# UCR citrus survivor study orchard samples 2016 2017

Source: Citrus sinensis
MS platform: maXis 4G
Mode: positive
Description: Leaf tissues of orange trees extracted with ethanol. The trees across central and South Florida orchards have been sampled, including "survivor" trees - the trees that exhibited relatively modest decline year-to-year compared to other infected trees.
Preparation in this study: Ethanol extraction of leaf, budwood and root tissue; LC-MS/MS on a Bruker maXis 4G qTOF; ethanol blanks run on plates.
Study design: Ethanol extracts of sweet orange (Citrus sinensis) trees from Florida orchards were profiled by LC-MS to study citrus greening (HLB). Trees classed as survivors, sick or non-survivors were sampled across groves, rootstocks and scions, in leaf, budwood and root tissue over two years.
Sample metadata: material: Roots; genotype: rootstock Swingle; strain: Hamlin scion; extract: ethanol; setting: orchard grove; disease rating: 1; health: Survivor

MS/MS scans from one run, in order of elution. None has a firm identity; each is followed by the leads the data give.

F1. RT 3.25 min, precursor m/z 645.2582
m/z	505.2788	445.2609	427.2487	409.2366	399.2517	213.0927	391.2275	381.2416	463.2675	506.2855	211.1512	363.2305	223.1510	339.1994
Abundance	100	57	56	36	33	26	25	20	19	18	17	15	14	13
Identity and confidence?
C30H45O13S+; most likely C30H44O13S as [M+H]+. No structure assigned. A better scan would help confirm this.
Peak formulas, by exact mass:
505.2788: C28H41O8+
445.2609: C23H41O6S+
427.2487: C26H35O5+
409.2366: C26H33O4+
381.2416: C25H33O3+
339.1994: C19H31O3S+
223.1510: C14H23S+
211.1512: C13H23S+

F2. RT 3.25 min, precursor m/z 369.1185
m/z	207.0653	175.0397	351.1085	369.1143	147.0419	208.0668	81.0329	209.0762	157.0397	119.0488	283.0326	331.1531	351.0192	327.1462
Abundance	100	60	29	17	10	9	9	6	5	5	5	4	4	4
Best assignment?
The ion is C17H21O9+. A better scan would help confirm this.
Peak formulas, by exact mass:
369.1143: C17H21O9+ precursor
351.1085: C17H19O8+ (H2O lost)
207.0653: C11H11O4+
175.0397: C10H7O3+
119.0488: C8H7O+
81.0329: C5H5O+

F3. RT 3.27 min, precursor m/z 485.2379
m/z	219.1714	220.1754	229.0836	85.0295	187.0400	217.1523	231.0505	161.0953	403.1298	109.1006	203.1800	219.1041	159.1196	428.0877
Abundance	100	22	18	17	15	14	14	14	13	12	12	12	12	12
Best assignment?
Tentative composition C24H37O10+. Some main peaks are unassigned, so the spectrum may be mixed.

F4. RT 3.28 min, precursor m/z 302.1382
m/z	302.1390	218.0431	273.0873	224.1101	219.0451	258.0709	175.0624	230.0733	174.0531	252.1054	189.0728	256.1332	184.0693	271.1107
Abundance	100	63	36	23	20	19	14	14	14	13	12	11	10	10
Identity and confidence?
Tentative composition C17H20NO4+. A better scan would help confirm this.

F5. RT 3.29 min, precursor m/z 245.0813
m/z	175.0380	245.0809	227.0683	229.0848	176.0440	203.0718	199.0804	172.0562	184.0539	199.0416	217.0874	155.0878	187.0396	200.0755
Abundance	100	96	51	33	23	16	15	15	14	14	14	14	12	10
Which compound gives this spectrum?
The ion is C14H13O4+. A better scan would help confirm this.

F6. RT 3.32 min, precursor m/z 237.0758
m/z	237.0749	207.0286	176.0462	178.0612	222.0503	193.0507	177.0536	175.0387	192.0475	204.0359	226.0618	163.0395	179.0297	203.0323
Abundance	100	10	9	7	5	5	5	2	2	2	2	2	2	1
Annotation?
The ion is C12H13O5+. A better scan would help confirm this.

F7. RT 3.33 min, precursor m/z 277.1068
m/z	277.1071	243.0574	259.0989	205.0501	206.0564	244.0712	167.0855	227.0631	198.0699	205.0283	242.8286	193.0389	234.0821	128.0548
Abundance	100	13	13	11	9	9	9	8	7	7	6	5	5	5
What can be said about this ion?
Tentative composition C15H17O5+.

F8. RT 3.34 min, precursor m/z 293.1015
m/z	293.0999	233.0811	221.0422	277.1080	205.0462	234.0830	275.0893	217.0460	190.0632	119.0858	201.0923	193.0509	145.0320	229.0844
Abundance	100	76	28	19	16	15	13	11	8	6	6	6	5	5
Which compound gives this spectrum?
Neutral losses: C2H4O2 to 233.0811. Low-mass fragments fit 119.0858 C9H11+.

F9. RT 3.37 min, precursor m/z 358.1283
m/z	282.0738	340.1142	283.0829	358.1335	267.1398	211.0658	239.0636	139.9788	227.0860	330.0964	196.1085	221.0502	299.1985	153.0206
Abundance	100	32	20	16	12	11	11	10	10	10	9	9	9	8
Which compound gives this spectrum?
The ion is C19H20NO6+. A better scan would help confirm this.

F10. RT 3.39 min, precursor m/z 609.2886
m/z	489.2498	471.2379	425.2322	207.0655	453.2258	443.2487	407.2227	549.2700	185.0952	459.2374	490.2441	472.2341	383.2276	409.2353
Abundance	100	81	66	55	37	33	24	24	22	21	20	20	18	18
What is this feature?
Tentative composition C29H46NaO12+.
Peak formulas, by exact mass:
549.2700: C29H41O10+ (H5NaO2 lost)
489.2498: C27H37O8+
471.2379: C27H35O7+
459.2374: C26H35O7+
443.2487: C19H39O11+
425.2322: C26H33O5+
409.2353: C24H34NaO4+
407.2227: C26H31O4+
383.2276: C17H35O9+
207.0655: C11H11O4+
185.0952: C13H13O+

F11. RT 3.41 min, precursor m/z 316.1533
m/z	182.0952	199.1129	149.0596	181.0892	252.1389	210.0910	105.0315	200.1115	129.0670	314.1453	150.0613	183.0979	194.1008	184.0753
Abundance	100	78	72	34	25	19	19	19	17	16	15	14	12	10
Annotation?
The ion is C18H22NO4+. A better scan would help confirm this.

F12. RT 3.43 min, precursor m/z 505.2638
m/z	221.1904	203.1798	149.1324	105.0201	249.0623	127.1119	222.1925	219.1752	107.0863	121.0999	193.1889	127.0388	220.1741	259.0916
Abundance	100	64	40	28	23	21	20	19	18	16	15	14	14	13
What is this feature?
Tentative composition C24H41O11+.
Peak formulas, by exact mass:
221.1904: C15H25O+
219.1752: C15H23O+
203.1798: C15H23+
149.1324: C11H17+
127.1119: C8H15O+
127.0388: C6H7O3+
107.0863: C8H11+

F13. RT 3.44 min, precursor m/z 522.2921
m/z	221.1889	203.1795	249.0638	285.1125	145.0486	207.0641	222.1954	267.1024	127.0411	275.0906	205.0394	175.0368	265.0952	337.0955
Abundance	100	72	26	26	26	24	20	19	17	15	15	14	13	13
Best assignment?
Tentative composition C24H44NO11+. Another ion of the same compound would help confirm this.
Peak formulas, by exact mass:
285.1125: C17H17O4+
275.0906: C15H15O5+
267.1024: C17H15O3+
265.0952: C13H15NO5+•
249.0638: C12H11NO5+•
203.1795: C15H23+
145.0486: C6H9O4+

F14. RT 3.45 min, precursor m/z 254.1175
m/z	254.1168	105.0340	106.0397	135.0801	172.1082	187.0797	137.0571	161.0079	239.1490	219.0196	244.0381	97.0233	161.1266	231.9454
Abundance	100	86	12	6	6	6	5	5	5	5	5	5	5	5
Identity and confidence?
The ion is C16H16NO2+. A better scan would help confirm this.
Peak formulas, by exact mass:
254.1168: C16H16NO2+ precursor
135.0801: C9H11O+
105.0340: C7H5O+

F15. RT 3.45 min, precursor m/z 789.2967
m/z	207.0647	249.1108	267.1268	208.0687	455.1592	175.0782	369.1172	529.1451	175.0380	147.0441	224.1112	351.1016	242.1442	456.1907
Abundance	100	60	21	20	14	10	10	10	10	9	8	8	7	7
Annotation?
The ion is C39H49O17+. A better scan would help confirm this.

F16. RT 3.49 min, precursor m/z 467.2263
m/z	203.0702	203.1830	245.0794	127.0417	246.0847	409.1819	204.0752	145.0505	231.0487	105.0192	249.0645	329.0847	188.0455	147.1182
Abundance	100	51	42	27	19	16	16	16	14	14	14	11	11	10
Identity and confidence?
Tentative composition C24H35O9+. A better scan would help confirm this.

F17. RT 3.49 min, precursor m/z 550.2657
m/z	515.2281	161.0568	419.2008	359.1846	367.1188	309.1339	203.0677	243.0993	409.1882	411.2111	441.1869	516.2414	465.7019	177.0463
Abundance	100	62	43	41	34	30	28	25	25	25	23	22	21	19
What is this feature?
Tentative composition C28H40NO10+. A better scan would help confirm this.

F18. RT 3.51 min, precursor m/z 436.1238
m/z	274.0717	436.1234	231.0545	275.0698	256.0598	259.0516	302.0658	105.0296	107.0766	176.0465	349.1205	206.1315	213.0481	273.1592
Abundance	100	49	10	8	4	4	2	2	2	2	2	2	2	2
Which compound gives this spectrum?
C20H22NO10+; most likely C20H21NO10 as [M+H]+. No structure assigned.
Peak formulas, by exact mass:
436.1234: C20H22NO10+ precursor
275.0698: C18H11O3+
274.0717: C14H12NO5+
256.0598: C14H10NO4+

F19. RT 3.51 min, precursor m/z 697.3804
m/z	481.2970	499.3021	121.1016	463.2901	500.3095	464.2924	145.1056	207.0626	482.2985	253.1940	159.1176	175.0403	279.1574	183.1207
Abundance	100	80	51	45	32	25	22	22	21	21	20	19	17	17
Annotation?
Tentative composition C36H57O13+. A better scan would help confirm this.

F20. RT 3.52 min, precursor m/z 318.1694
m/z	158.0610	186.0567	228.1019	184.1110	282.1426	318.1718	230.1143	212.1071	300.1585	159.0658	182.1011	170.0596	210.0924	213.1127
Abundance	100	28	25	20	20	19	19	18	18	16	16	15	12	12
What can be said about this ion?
The ion is C18H24NO4+. A better scan would help confirm this.

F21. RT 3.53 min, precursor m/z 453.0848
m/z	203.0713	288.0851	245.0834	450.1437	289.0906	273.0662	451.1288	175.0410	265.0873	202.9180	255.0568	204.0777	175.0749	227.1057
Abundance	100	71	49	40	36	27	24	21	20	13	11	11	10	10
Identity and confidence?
Unknown.

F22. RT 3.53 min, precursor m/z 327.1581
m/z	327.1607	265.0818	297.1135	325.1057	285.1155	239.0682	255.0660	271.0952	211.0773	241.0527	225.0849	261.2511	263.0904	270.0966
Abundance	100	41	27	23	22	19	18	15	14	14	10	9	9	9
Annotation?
The ion is C20H23O4+. A better scan would help confirm this.

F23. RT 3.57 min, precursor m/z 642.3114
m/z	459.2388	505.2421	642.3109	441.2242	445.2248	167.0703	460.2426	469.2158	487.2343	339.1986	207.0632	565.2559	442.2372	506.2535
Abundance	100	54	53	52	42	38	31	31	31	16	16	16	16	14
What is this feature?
Tentative composition C31H48NO13+. Another ion of the same compound would help confirm this.
Peak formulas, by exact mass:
642.3109: C31H48NO13+ precursor
506.2535: C30H36NO6+
505.2421: C27H37O9+
459.2388: C26H35O7+
445.2248: C28H31NO4+•
339.1986: C25H25N+•
167.0703: C9H11O3+

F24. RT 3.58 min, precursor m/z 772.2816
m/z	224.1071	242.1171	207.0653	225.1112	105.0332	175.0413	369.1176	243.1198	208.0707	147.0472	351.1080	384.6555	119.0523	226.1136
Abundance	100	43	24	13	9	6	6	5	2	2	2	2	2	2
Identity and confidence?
Tentative composition C38H46NO16+.
Peak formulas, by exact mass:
369.1176: C17H21O9+
242.1171: C15H16NO2+
224.1071: C15H14NO+
207.0653: C11H11O4+
105.0332: C7H5O+

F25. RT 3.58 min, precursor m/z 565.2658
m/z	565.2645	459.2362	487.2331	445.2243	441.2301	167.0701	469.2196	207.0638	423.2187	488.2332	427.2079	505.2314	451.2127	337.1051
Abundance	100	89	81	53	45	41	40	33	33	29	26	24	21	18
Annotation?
Tentative composition C29H41O11+. A better scan would help confirm this.

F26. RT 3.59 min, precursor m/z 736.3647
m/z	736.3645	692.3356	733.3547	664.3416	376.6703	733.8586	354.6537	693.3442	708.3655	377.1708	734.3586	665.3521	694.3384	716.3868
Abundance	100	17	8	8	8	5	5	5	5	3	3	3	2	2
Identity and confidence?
C35H51N7NaO9+; most likely C35H51N7O9 as [M+Na]+. No structure assigned.

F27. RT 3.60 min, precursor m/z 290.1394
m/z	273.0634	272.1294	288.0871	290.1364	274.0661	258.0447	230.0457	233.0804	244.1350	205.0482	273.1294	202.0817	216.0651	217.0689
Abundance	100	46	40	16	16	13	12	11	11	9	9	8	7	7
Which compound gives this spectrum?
Tentative composition C16H20NO4+. A better scan would help confirm this. Some main peaks are unassigned, so the spectrum may be mixed.

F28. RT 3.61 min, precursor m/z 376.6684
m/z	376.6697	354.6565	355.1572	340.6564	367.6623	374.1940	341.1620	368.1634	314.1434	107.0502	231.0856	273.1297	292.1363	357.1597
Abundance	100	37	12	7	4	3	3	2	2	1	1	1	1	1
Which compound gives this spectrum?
Reads as inorganic or metal-containing ion. A better scan would help confirm this.

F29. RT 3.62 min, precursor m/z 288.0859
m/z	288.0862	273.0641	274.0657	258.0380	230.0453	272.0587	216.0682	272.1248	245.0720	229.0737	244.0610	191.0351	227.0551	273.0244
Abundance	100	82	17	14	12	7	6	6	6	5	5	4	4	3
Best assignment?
Tentative composition C15H14NO5+. A better scan would help confirm this.
Candidates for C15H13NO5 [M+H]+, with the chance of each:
0.11 Citrusinine II, COc1c(O)cc(O)c2c(=O)c3cccc(O)c3n(C)c12
0.89 not listed
Peak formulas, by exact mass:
288.0862: C15H14NO5+ precursor
273.0641: C14H11NO5+•
244.0610: C13H10NO4+ (C2H4O lost)
230.0453: C12H8NO4+ (C3H6O lost)
